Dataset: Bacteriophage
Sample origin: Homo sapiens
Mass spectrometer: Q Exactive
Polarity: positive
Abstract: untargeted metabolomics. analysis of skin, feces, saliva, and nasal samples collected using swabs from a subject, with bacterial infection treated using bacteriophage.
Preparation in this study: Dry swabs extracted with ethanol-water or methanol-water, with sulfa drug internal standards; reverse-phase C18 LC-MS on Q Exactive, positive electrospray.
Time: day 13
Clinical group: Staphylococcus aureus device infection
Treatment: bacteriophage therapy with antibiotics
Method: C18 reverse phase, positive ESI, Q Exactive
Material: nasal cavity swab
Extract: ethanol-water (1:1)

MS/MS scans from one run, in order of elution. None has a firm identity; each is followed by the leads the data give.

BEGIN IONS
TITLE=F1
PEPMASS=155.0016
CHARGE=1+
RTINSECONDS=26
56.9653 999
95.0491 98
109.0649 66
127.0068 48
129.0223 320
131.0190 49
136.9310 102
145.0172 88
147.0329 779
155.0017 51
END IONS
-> Probably not a sample metabolite as such: calcium adduct ion, CaC5H7O3+.

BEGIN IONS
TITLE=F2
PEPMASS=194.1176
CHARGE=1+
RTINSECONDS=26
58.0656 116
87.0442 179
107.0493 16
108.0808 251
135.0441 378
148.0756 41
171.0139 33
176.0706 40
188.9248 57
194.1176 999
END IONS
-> Ion C11H16NO2+, likely [M+H]+ of C11H15NO2; structure open.
Assigned peaks: 58.0656 C3H8N+; 87.0442 C4H7O2+; 107.0493 C7H7O+ (loss of C4H9NO); 108.0808 C7H10N+ (loss of C4H6O2); 135.0441 C8H7O2+ (loss of C3H9N); 148.0756 C9H10NO+ (loss of C2H6O); 194.1176 C11H16NO2+ precursor

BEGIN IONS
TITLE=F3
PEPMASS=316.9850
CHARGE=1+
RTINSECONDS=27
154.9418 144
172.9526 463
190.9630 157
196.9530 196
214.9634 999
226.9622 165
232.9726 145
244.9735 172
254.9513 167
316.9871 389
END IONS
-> Reads as inorganic or metal-containing ion.

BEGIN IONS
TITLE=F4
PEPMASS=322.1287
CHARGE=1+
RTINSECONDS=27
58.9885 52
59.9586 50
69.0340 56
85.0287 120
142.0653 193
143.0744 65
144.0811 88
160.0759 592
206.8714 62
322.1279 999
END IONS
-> Ion C16H20NO6+, likely [M+H]+ of C16H19NO6; structure open.
Assigned peaks: 69.0340 C4H5O+; 85.0287 C4H5O2+; 142.0653 C10H8N+; 144.0811 C10H10N+; 160.0759 C10H10NO+; 322.1279 C16H20NO6+ precursor

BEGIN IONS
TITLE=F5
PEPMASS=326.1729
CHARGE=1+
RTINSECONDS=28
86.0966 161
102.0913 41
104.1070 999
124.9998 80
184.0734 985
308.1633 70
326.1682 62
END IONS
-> Ion C13H29NO6P+, likely [M+H]+ of C13H28NO6P; structure open.
Assigned peaks: 86.0966 C5H12N+; 102.0913 C5H12NO+; 104.1070 C5H14NO+; 124.9998 C2H6O4P+; 184.0734 C5H15NO4P+

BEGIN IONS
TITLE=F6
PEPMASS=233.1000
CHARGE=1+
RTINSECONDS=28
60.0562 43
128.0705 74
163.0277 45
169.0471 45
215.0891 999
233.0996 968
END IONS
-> Best ion formula, uncertain: C8H18NaO6+. A better scan would help confirm this.
Assigned peaks: 215.0891 C8H16NaO5+ (loss of H2O); 233.0996 C8H18NaO6+ precursor

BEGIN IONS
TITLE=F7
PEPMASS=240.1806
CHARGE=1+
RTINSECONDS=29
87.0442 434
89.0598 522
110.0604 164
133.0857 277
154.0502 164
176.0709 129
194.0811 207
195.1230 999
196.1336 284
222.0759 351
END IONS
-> Best ion formula, uncertain: C10H26NO5+.
Assigned peaks: 87.0442 C4H7O2+; 89.0598 C4H9O2+; 195.1230 C8H19O5+ (loss of C2H7N)

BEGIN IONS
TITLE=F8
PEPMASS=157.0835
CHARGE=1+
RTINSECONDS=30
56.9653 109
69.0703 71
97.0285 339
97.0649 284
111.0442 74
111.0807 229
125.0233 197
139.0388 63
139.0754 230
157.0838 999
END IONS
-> Best ion formula, uncertain: C6H14NaO3+. The call may need more than this one scan.

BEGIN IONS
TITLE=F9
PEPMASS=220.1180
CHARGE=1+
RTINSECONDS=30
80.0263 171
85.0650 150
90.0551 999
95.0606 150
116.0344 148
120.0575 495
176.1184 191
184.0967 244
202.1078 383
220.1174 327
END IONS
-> Likely pantothenic acid, CC(C)(CO)C(O)C(=O)NCCC(=O)O (C9H17NO5, [M+H]+).
Assigned peaks: 80.0263 C5H4O+•; 85.0650 C5H9O+; 90.0551 C3H8NO2+; 116.0344 C4H6NO3+ (*C(=O)NCCC(=O)O); 120.0575 C8H8O+•; 184.0967 C9H14NO3+ (loss of 2 H2O); 202.1078 C9H16NO4+ (loss of H2O); 220.1174 C9H18NO5+ precursor
Possible structures for C9H17NO5 [M+H]+ (probability): 82% pantothenic acid, CC(C)(CO)C(O)C(=O)NCCC(=O)O; 18% other

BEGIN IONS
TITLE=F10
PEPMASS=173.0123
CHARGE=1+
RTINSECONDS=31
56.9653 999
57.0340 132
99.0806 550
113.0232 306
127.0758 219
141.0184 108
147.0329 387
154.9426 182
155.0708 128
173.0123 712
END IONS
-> Probably not a sample metabolite as such: calcium adduct ion, CaC5H9O4+.

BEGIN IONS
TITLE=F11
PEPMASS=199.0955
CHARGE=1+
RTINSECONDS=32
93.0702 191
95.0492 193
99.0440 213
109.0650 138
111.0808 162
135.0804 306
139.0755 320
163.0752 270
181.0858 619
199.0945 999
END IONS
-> Mass differences fit H2O to 181.0858, 2 H2O to 163.0752, C2H4O2 to 139.0755, CH2O2 + H2O to 135.0804. Fragments with one fitting formula: 139.0755 C8H11O2+, 135.0804 C9H11O+, 111.0808 C7H11O+, 109.0650 C7H9O+, 99.0440 C5H7O2+, 95.0492 C6H7O+, 93.0702 C7H9+. Formula: undetermined. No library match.

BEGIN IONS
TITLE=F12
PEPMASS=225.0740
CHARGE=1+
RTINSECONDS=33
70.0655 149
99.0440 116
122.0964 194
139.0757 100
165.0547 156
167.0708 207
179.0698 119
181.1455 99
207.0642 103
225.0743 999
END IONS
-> Mass differences fit H2O to 207.0642, CH2O2 to 179.0698. Fragments with one fitting formula: 139.0757 C8H11O2+, 99.0440 C5H7O2+, 70.0655 C4H8N+. Commonly read as 70.0655 (proline immonium), though other structures fit. Formula: undetermined. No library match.

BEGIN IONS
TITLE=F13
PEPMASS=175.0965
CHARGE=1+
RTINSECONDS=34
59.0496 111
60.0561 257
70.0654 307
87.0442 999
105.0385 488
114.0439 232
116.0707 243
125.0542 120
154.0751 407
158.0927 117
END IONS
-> Fragments with one fitting formula: 158.0927 C6H12N3O2+, 116.0707 C5H10NO2+, 87.0442 C4H7O2+, 70.0654 C4H8N+, 59.0496 C3H7O+. Commonly read as 70.0654 (proline immonium), though other structures fit. Formula: undetermined. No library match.

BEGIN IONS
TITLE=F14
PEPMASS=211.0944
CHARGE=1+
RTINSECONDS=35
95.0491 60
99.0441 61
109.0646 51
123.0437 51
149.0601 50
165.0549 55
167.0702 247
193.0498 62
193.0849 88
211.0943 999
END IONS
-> Best ion formula, uncertain: C9H16NaO4+.

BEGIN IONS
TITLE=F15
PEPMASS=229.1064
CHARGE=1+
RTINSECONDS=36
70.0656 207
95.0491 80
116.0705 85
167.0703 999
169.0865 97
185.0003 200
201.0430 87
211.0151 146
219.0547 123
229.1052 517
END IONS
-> Fragments with one fitting formula: 167.0703 C9H11O3+, 95.0491 C6H7O+, 70.0656 C4H8N+. Commonly read as 70.0656 (proline immonium), though other structures fit. Formula: undetermined. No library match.

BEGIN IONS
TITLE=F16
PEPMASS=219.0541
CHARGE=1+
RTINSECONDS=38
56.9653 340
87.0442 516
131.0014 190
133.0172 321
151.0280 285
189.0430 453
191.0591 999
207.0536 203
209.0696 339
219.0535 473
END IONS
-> Probably not a sample metabolite as such: calcium adduct ion, CaC7H15O5+.

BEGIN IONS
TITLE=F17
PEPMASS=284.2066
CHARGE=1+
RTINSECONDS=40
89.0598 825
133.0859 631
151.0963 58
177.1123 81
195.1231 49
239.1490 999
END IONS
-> Tentatively 3,6,9,12,15-Pentaoxaheptadecan-1-ol, CCOCCOCCOCCOCCOCCO (C12H26O6, [M+NH4]+). Likely class: Organooxygen compounds.
Assigned peaks: 89.0598 C4H9O2+; 133.0859 C6H13O3+; 151.0963 C6H15O4+; 195.1231 C8H19O5+ (loss of C4H11NO); 239.1490 C10H23O6+ (loss of C2H7N)
Possible structures for C12H26O6 [M+NH4]+ (probability): 55% 3,6,9,12,15-Pentaoxaheptadecan-1-ol, CCOCCOCCOCCOCCOCCO; 45% other

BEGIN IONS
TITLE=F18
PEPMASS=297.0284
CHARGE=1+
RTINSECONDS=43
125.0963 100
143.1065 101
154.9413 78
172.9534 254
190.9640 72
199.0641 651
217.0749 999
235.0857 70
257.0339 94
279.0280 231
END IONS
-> Formula: undetermined. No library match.

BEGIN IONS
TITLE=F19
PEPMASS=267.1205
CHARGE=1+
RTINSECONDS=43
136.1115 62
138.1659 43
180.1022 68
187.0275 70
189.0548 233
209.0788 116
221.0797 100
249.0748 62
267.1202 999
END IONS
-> Best ion formula, uncertain: C12H20NaO5+. A better scan would help confirm this.

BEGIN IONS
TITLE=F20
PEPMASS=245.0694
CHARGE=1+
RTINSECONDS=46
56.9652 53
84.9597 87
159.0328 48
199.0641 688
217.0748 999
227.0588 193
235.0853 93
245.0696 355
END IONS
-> Reads as metal adduct ion.

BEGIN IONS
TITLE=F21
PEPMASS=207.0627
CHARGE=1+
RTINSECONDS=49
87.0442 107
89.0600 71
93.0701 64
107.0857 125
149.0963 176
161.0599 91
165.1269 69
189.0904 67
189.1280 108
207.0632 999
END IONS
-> Composition C9H12NaO4+; not identified further. Another ion of the same compound would help confirm this.

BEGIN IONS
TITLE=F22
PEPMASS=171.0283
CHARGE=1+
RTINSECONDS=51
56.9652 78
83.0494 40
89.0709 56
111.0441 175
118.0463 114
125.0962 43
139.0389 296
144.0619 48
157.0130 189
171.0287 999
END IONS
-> Best ion formula, uncertain: C7H7O5+. The call may need more than this one scan.

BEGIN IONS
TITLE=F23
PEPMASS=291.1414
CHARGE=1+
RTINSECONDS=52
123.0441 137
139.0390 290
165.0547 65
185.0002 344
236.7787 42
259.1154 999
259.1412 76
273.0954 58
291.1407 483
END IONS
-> Mass differences fit CH4O to 259.1154. Fragments with one fitting formula: 123.0441 C7H7O2+. Formula: undetermined. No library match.

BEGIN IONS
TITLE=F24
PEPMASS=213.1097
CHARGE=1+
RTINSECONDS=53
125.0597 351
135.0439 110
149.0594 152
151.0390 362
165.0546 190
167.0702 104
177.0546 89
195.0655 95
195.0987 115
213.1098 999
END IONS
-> Best ion formula, uncertain: C9H18NaO4+. The call may need more than this one scan.

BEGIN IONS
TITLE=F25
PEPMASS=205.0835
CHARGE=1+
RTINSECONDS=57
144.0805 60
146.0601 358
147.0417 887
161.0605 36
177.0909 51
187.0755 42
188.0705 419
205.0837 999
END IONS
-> Best ion formula, uncertain: C10H14NaO3+. A better scan would help confirm this.
Assigned peaks: 147.0417 C7H8NaO2+ (loss of C3H6O); 205.0837 C10H14NaO3+ precursor

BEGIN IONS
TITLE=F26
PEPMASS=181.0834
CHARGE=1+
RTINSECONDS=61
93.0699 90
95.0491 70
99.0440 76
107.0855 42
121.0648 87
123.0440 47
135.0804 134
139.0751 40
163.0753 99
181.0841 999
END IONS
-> Best ion formula, uncertain: C8H14NaO3+. The call may need more than this one scan.
Assigned peaks: 93.0699 C7H9+ (loss of CH5NaO3); 95.0491 C6H7O+ (loss of C2H7NaO2); 99.0440 C5H7O2+ (loss of C3H7NaO); 107.0855 C8H11+ (loss of H3NaO3); 121.0648 C8H9O+ (loss of H5NaO2); 139.0751 C8H11O2+ (loss of H3NaO); 181.0841 C8H14NaO3+ precursor

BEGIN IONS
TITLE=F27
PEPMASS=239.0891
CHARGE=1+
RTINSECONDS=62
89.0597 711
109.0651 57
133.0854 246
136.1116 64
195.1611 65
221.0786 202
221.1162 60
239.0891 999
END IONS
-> Ion C10H16NaO5+, likely [M+Na]+ of C10H16O5; structure open. A better scan would help confirm this.
Assigned peaks: 89.0597 C4H9O2+; 109.0651 C7H9O+; 133.0854 C6H13O3+; 221.0786 C10H14NaO4+ (loss of H2O); 239.0891 C10H16NaO5+ precursor

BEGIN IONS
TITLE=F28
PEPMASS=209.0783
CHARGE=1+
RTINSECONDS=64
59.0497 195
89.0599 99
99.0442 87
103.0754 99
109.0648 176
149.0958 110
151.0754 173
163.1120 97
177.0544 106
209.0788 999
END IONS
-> Best ion formula, uncertain: C9H14NaO4+.
Assigned peaks: 59.0497 C3H7O+; 89.0599 C4H9O2+; 99.0442 C5H7O2+; 103.0754 C5H11O2+; 109.0648 C7H9O+; 151.0754 C9H11O2+ (loss of H3NaO2); 209.0788 C9H14NaO4+ precursor

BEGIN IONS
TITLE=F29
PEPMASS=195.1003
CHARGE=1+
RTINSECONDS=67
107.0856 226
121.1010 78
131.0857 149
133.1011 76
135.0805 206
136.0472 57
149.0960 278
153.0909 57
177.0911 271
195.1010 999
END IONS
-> Mass differences fit H2O to 177.0911, CH2O2 to 149.0960, C2H4O2 to 135.0805, C2H2O3 to 121.1010. Fragments with one fitting formula: 153.0909 C9H13O2+, 149.0960 C10H13O+, 135.0805 C9H11O+, 133.1011 C10H13+, 131.0857 C10H11+, 121.1010 C9H13+, 107.0856 C8H11+. Formula: undetermined. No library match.

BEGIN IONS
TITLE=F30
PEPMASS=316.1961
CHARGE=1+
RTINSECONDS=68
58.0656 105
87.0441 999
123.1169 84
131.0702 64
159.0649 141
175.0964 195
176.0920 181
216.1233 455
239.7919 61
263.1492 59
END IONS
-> Best ion formula, uncertain: C12H30NO8+. Another ion of the same compound would help confirm this.
Assigned peaks: 58.0656 C3H8N+; 87.0441 C4H7O2+; 123.1169 C9H15+; 131.0702 C6H11O3+; 159.0649 C7H11O4+; 216.1233 C10H18NO4+; 263.1492 C12H23O6+ (loss of 2 H2O + NH3)

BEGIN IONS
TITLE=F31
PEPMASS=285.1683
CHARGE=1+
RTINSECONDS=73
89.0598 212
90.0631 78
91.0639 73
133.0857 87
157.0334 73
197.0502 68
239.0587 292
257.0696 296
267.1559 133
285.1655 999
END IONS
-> Best ion formula, uncertain: C13H26NaO5+.

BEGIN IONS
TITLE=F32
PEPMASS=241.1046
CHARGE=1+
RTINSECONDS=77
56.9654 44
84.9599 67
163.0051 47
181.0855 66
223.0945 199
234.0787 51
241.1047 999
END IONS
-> Best ion formula, uncertain: C10H18NaO5+.
Assigned peaks: 181.0855 C10H13O3+ (loss of H5NaO2); 223.0945 C10H16NaO4+ (loss of H2O); 241.1047 C10H18NaO5+ precursor

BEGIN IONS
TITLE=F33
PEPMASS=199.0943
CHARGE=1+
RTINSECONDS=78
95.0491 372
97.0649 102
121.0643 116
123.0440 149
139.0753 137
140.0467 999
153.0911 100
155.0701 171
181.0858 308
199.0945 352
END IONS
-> Best ion formula, uncertain: C8H16NaO4+. Another ion of the same compound would help confirm this.

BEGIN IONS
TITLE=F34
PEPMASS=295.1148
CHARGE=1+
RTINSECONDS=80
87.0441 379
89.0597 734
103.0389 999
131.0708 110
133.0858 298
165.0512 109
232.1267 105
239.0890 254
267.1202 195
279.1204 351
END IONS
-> Best ion formula, uncertain: C13H20NaO6+. Another ion of the same compound would help confirm this.
Assigned peaks: 87.0441 C4H7O2+; 89.0597 C4H9O2+; 103.0389 C4H7O3+; 131.0708 C6H11O3+; 133.0858 C6H13O3+; 165.0512 C7H10NaO3+; 239.0890 C10H16NaO5+ (loss of C3H4O); 267.1202 C12H20NaO5+ (loss of CO)
